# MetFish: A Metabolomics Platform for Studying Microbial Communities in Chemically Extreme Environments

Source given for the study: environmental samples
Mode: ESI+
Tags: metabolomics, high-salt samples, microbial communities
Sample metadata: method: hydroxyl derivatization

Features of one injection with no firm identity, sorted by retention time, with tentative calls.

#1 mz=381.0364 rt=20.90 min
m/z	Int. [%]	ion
88.0223	4.3
119.9939	2.1
120.0810	1.3
148.0764	1.7
155.0498	2.4
156.0579	2.3
168.0213	28.5	C8H7ClNO+
182.0370	65.3	C9H9ClNO+ (C8H10BrN lost)
183.0403	2.8
183.9380	16.1
187.0400	2.8
224.0201	2.2
259.1003	2.8	C15H16ClN2+ (C2H3BrO lost)
274.1238	1.3
287.0948	8.6
301.1107	2.8	C17H18ClN2O+ (HBr lost)
302.1184	7.0
381.0370	100.0	C17H19BrClN2O+ precursor
Result: Best ion formula, uncertain: C17H19BrClN2O+. Estimated probability 0.53.

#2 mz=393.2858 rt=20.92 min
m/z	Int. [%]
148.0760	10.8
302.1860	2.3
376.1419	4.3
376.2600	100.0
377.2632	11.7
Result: Best ion formula, uncertain: C21H37N4O3+.

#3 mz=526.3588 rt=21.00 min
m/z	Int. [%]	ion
55.0551	26.4	C4H7+
57.0707	25.6	C4H9+
59.0500	2.7
73.0655	3.6
83.0862	20.1	C6H11+
89.0603	32.6	C4H9O2+
99.0446	21.4	C5H7O2+
101.0967	100.0	C6H13O+
102.0998	2.4
117.0915	12.8	C6H13O2+
143.0706	2.9
145.1225	9.7	C8H17O2+
159.0652	7.6	C7H11O4+
189.1488	30.8	C10H21O3+
203.0921	4.9	C9H15O5+
247.1180	10.8	C11H19O6+
259.1539	5.7
291.1448	6.2
347.2078	8.2
376.2608	4.5
Result: Tentatively bis[2-[2-(2-butoxyethoxy)ethoxy]ethyl] pentanedioate, CCCCOCCOCCOCCOC(=O)CCCC(=O)OCCOCCOCCOCCCC or a related isomer (C25H48O10, [M+NH4]+). Estimated probability 0.50.
Possible structures for C25H48O10 [M+NH4]+ (probability): bis[2-[2-(2-butoxyethoxy)ethoxy]ethyl] pentanedioate, CCCCOCCOCCOCCOC(=O)CCCC(=O)OCCOCCOCCOCCCC, p=0.18; CCCCOCCOCCOCCOC(=O)CCC(CCOCCOCCOCCCC)C(=O)O, p=0.03; none of these, p=0.79

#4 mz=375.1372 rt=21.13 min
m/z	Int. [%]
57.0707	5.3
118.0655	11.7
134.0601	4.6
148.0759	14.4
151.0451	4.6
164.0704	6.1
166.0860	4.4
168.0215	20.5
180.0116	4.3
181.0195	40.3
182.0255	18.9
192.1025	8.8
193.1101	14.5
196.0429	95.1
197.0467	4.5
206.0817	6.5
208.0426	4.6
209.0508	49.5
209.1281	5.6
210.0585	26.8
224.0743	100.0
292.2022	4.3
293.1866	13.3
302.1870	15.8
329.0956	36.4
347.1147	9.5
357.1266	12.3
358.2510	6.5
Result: Small ions: 148.0759 C9H10NO+, 118.0655 C8H8N+, 57.0707 C4H9+.

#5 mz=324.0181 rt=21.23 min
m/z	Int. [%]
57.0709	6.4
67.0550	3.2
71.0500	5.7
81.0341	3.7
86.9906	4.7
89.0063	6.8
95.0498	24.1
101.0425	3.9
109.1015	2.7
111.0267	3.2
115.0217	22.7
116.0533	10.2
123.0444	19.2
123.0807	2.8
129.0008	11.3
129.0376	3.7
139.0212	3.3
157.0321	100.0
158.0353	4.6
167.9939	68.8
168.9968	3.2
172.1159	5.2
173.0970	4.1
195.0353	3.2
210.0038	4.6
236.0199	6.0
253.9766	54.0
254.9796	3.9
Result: Small ions: 123.0444 C7H7O2+, 95.0498 C6H7O+, 71.0500 C4H7O+. Tentative formulas, best first: C13H10NO7S+ (85% of fragment height).

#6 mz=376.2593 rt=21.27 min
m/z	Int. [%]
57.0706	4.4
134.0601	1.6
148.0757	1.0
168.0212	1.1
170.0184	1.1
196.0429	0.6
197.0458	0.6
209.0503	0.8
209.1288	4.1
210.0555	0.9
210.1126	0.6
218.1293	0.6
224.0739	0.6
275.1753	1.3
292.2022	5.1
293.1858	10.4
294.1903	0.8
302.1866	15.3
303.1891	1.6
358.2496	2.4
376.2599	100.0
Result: Ion formula C21H34N3O3+; adduct and structure open.

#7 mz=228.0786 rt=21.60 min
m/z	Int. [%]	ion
57.0707	1.2
185.0240	7.0	C8H8ClNO2+•
200.0476	58.6	C9H11ClNO2+ (C2H4 lost)
201.0510	2.8
213.0554	21.0	C10H12ClNO2+•
228.0788	100.0	C11H15ClNO2+ precursor
Result: Ion C11H15ClNO2+, likely [M+H]+ of C11H14ClNO2; structure open. Estimated probability 0.73.
Possible structures for C11H14ClNO2 [M+H]+ (probability): ethyl 3-chloro-4-(dimethylamino)benzoate, CCOC(=O)c1ccc(N(C)C)c(Cl)c1, p=0.12; ethyl 3-chloro-5-(dimethylamino)benzoate, CCOC(=O)c1cc(Cl)cc(N(C)C)c1, p=0.08; ethyl 2-chloro-4-(dimethylamino)benzoate, CCOC(=O)c1ccc(N(C)C)cc1Cl, p=0.03; none of these, p=0.77

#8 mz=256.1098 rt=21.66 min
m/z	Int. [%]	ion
57.0707	1.5
69.0705	1.7
71.0864	1.2
81.0706	1.1
83.0861	1.2
95.0861	1.4
97.1018	1.0
135.1171	1.1
151.0629	8.7	C8H9NO2+•
166.0865	46.3	C9H12NO2+ (C4H7Cl lost)
167.0901	3.0
206.1181	2.2	C12H16NO2+ (CH3Cl lost)
220.1339	1.4
241.0866	12.2
256.1101	100.0	C13H19ClNO2+ precursor
Result: Best ion formula, uncertain: C13H19ClNO2+. Estimated probability 0.58.
Possible structures for C13H18ClNO2 [M+H]+ (probability): CN(C)c1ccc(C(=O)OCCCCCl)cc1 (in silico), p=0.14; none of these, p=0.86

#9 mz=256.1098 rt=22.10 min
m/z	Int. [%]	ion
57.0707	1.3
69.0707	1.1
83.0863	1.0
151.0630	9.1	C8H9NO2+•
166.0865	44.4	C9H12NO2+ (C4H7Cl lost)
167.0901	2.8
179.0945	1.4
206.1184	1.6
220.1339	1.5
241.0866	13.1	C12H16ClNO2+•
256.1101	100.0	C13H19ClNO2+ precursor
Result: Best ion formula, uncertain: C13H19ClNO2+. Estimated probability 0.58.
Possible structures for C13H18ClNO2 [M+H]+ (probability): CN(C)c1ccc(C(=O)OCCCCCl)cc1 (in silico), p=0.14; none of these, p=0.86

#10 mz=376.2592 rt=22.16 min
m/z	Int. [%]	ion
57.0707	5.7	C4H9+
119.0861	4.0	C9H11+
148.0760	98.0	C9H10NO+
151.0755	2.8
209.1293	4.4	C11H17N2O2+ (C10H17NO lost)
213.0910	2.2
292.2022	5.0
293.1860	9.2
302.1870	13.9	C17H24N3O2+ (C4H10O lost)
358.2481	2.2
376.2601	100.0	C21H34N3O3+ precursor
Result: Tentatively CC(C)(C)C(=O)Nc1cc(NC(=O)C(C)(C)C)cc(NC(=O)C(C)(C)C)c1 or a related isomer (C21H33N3O3, [M+H]+). Estimated probability 0.51.
Possible structures for C21H33N3O3 [M+H]+ (probability): CC(C)(C)C(=O)Nc1cc(NC(=O)C(C)(C)C)cc(NC(=O)C(C)(C)C)c1, p=0.29; CC(C)(C)C(=O)c1c(N)c(C(=O)C(C)(C)C)c(N)c(C(=O)C(C)(C)C)c1N, p=0.05; none of these, p=0.66

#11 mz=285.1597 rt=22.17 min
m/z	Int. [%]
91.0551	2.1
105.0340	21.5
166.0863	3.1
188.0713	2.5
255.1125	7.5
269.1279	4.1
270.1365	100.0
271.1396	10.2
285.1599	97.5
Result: Ion C17H21N2O2+, likely [M+H]+ of C17H20N2O2; structure open.

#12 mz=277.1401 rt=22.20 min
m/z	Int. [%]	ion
57.0708	100.0	C4H9+
58.0740	2.3
59.9911	6.2	CH2NS+
88.0222	7.1	C3H6NS+ (C9H19NOS lost)
100.0763	8.2	C5H10NO+ (C7H15NS2 lost)
116.0534	33.4	C5H10NS+ (C7H15NOS lost)
134.0603	6.0	C8H8NO+ (C4H17NS2 lost)
148.0760	13.4	C9H10NO+ (C3H15NS2 lost)
156.1386	23.9	C9H18NO+ (C3H7NS2 lost)
172.1158	17.1	C9H18NS+ (C3H7NOS lost)
Result: Best ion formula, uncertain: C12H25N2OS2+. Estimated probability 0.57.

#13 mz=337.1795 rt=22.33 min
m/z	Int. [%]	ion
57.0707	2.6
91.0548	14.4	C7H7+
105.0340	13.7	C7H5O+
105.0704	7.0	C8H9+
119.0860	100.0	C9H11+
120.0891	5.7
143.0858	2.3
145.1014	7.8	C11H13+ (C11H12O3 lost)
148.0760	2.4
157.1013	3.8
175.0757	6.9	C11H11O2+ (C11H14O lost)
179.0942	4.4
199.1123	2.5
201.0909	2.7
233.1328	3.1
Result: Ion C22H25O3+, likely [M+H]+ of C22H24O3; structure open. Estimated probability 0.81.

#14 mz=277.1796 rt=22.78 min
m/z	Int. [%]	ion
57.0707	35.8	C4H9+
125.0601	2.2
137.0599	11.3	C8H9O2+ (C9H16O lost)
144.0811	2.1
151.1118	2.5
156.1384	3.4
157.0769	3.1
158.0968	3.7
159.0915	4.7
161.0965	4.0
165.0549	34.4	C9H9O3+ (C8H16 lost)
166.0584	2.0
169.0762	5.3
170.0841	14.1
175.1121	6.1	C12H15O+ (C5H10O2 lost)
179.1072	2.2
185.1077	40.3
186.1113	4.8
193.1228	16.3	C12H17O2+ (C5H8O lost)
203.1073	3.5
221.1176	100.0	C13H17O3+ (C4H8 lost)
222.1210	8.6
277.1803	19.3	C17H25O3+ precursor
Result: Ion C17H25O3+, likely [M+H]+ of C17H24O3; structure open. Estimated probability 0.80.

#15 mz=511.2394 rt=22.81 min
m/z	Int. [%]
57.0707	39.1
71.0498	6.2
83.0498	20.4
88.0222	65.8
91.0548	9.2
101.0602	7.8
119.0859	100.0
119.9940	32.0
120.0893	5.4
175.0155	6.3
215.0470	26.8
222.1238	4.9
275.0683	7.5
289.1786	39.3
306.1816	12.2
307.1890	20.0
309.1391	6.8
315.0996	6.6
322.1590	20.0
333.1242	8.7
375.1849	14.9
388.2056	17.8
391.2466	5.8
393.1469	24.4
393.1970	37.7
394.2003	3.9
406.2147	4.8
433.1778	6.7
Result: Small ions: 119.0859 C9H11+, 101.0602 C5H9O2+, 91.0548 C7H7+, 83.0498 C5H7O+, 71.0498 C4H7O+.

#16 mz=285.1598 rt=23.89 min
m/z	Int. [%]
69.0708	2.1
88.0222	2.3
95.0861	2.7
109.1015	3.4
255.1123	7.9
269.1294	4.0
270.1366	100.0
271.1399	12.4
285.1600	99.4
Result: Ion C17H21N2O2+, likely [M+H]+ of C17H20N2O2; structure open.

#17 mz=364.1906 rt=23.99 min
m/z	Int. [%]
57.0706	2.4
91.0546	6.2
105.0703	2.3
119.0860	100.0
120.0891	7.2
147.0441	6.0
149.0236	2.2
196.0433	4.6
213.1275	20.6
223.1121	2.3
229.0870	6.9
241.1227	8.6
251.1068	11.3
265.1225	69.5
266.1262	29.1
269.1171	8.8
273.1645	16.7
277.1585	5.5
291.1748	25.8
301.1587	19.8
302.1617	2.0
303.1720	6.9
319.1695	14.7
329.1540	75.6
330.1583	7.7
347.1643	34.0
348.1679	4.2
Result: Ion C23H26NO3+, likely [M+NH4]+ of C23H22O3; structure open.

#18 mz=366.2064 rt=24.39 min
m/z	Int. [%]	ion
59.0499	3.4
88.0222	5.3
91.0549	8.9	C7H7+
105.0340	49.6	C7H5O+
105.0704	31.7	C8H9+
109.1016	3.1
119.0859	100.0	C9H11+
120.0892	4.9
123.0808	2.9
123.1171	2.8
139.0756	4.9	C8H11O2+
148.0757	3.1
153.0549	19.7	C8H9O3+
157.1015	5.0	C12H13+
165.0911	6.7	C10H13O2+
171.1168	3.4
185.0966	5.3	C13H13O+ (C10H15NO2 lost)
199.1800	2.7
200.0836	7.2
213.0913	50.2	C14H13O2+ (C9H15NO lost)
214.0948	4.1
231.1008	8.0
233.1329	6.9	C18H17+ (C5H11NO3 lost)
243.1378	2.8
249.1277	27.7	C18H17O+ (C5H11NO2 lost)
277.1226	31.0
278.1288	5.0
291.1381	12.1
Result: Best ion formula, uncertain: C23H28NO3+. Estimated probability 0.66.

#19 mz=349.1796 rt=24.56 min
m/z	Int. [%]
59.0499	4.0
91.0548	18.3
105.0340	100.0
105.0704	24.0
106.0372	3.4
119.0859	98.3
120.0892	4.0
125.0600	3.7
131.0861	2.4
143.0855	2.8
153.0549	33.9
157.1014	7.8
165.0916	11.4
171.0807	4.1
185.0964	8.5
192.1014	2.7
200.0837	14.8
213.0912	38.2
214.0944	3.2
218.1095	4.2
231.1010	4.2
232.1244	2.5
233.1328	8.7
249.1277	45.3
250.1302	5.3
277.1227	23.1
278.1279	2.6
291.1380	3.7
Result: Small ions: 157.1014 C12H13+, 119.0859 C9H11+, 105.0704 C8H9+, 91.0548 C7H7+. Tentative formulas, best first: C15H29N2O5S+ (82% of fragment height).
